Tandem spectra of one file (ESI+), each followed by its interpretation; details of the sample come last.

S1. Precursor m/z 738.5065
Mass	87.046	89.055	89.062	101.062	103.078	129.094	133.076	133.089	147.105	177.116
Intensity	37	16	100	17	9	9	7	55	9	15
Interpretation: Ion formula probably C39H74NNaO8P+. Another ion of the same compound would help confirm this. RT = 575 s

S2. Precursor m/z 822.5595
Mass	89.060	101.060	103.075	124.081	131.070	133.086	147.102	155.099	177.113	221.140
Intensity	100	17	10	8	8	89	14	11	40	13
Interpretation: Fragments with one fitting formula: 147.102 C7H15O3+, 131.070 C6H11O3+, 103.075 C5H11O2+, 101.060 C5H9O2+, 89.060 C4H9O2+. Often a marker: 89.060 (polyethylene glycol unit); isomers are possible. No confident formula. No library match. RT = 582 s

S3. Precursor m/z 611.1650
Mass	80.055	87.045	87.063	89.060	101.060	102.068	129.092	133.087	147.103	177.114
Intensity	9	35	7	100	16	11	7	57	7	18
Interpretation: Fragments with one fitting formula: 101.060 C5H9O2+, 89.060 C4H9O2+, 87.045 C4H7O2+. Often a marker: 89.060 (polyethylene glycol unit); isomers are possible. No confident formula. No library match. RT = 542 s

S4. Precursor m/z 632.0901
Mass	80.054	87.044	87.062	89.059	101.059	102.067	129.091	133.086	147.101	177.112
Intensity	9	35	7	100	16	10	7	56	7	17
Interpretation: Ranked ion formulas (unconfirmed): C27H22NO17+ 0.89. If right, neutral C27H18O17, [M+NH4]+. If C27H22NO17+: main product ions: 101.059 C5H9O2+, 89.059 C4H9O2+, 87.044 C4H7O2+. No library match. RT = 530 s

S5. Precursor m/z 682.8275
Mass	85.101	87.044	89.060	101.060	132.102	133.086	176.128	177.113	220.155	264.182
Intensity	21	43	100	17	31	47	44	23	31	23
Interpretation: Fragments with one fitting formula: 132.102 C6H14NO2+, 101.060 C5H9O2+, 89.060 C4H9O2+, 87.044 C4H7O2+, 85.101 C6H13+. Often a marker: 89.060 (polyethylene glycol unit); isomers are possible. No confident formula. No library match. RT = 581 s

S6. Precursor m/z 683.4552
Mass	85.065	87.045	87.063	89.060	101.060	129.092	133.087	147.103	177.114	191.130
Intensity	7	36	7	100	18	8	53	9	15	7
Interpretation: Fragments with one fitting formula: 101.060 C5H9O2+, 89.060 C4H9O2+, 87.045 C4H7O2+, 85.065 C5H9O+. Often a marker: 89.060 (polyethylene glycol unit); isomers are possible. No confident formula. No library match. RT = 557 s

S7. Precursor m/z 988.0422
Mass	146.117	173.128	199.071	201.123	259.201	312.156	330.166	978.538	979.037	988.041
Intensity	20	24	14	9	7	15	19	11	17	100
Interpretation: Fragments with one fitting formula: 173.128 C8H17N2O2+. No confident formula. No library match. RT = 572 s

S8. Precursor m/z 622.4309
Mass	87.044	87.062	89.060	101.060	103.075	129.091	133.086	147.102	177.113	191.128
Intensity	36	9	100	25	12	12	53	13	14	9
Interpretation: Fragments with one fitting formula: 147.102 C7H15O3+, 129.091 C7H13O2+, 103.075 C5H11O2+, 101.060 C5H9O2+, 89.060 C4H9O2+, 87.044 C4H7O2+. Often a marker: 89.060 (polyethylene glycol unit); isomers are possible. Ranked ion formulas (unconfirmed): C35H60NO8+ 0.20. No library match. RT = 560 s

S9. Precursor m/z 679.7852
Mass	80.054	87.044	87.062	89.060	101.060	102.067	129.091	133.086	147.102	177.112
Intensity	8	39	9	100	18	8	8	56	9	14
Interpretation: Fragments with one fitting formula: 147.102 C7H15O3+, 129.091 C7H13O2+, 101.060 C5H9O2+, 89.060 C4H9O2+, 87.044 C4H7O2+. Often a marker: 89.060 (polyethylene glycol unit); isomers are possible. No confident formula. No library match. RT = 547 s

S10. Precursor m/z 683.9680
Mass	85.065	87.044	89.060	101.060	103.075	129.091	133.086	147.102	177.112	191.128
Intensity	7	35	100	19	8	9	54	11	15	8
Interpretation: Fragments with one fitting formula: 147.102 C7H15O3+, 129.091 C7H13O2+, 103.075 C5H11O2+, 101.060 C5H9O2+, 89.060 C4H9O2+, 87.044 C4H7O2+, 85.065 C5H9O+. Often a marker: 89.060 (polyethylene glycol unit); isomers are possible. No confident formula. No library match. RT = 572 s

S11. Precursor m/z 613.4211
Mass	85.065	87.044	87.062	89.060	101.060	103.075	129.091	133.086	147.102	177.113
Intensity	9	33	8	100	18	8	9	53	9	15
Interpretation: Fragments with one fitting formula: 147.102 C7H15O3+, 129.091 C7H13O2+, 103.075 C5H11O2+, 101.060 C5H9O2+, 89.060 C4H9O2+, 87.044 C4H7O2+, 85.065 C5H9O+. Often a marker: 89.060 (polyethylene glycol unit); isomers are possible. No confident formula. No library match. RT = 541 s

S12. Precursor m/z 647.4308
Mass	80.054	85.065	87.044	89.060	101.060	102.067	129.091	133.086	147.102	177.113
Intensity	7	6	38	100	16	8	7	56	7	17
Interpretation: Fragments with one fitting formula: 147.102 C7H15O3+, 129.091 C7H13O2+, 101.060 C5H9O2+, 89.060 C4H9O2+, 87.044 C4H7O2+, 85.065 C5H9O+. Often a marker: 89.060 (polyethylene glycol unit); isomers are possible. No confident formula. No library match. RT = 529 s

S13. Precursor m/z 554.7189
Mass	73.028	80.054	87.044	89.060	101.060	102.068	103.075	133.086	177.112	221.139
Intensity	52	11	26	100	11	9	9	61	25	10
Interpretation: Fragments with one fitting formula: 103.075 C5H11O2+, 101.060 C5H9O2+, 89.060 C4H9O2+, 87.044 C4H7O2+, 73.028 C3H5O2+. Often a marker: 89.060 (polyethylene glycol unit); isomers are possible. No confident formula. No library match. RT = 582 s

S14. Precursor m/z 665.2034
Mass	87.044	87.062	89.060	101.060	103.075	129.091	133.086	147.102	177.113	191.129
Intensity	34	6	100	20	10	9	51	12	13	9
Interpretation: Ranked ion formulas (unconfirmed): C38H33O11+ 0.58. If right, neutral C38H32O11, [M+H]+. If C38H33O11+: main product ions: 147.102 C7H15O3+, 129.091 C7H13O2+, 103.075 C5H11O2+, 101.060 C5H9O2+, 87.044 C4H7O2+. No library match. RT = 582 s

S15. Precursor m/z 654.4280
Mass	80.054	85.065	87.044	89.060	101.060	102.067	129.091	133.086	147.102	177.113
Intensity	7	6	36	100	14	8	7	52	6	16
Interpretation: Fragments with one fitting formula: 147.102 C7H15O3+, 129.091 C7H13O2+, 101.060 C5H9O2+, 89.060 C4H9O2+, 87.044 C4H7O2+, 85.065 C5H9O+. Often a marker: 89.060 (polyethylene glycol unit); isomers are possible. No confident formula. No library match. RT = 531 s

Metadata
Source: Burkholderia
Acquired on: Orbitrap ID-X
Study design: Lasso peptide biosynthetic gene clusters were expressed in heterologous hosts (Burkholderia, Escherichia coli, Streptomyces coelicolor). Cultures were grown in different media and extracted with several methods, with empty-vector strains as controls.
Extract: XAD resin
Genotype: empty vector control
Method: Orbitrap ID-X LC-MS/MS
Title: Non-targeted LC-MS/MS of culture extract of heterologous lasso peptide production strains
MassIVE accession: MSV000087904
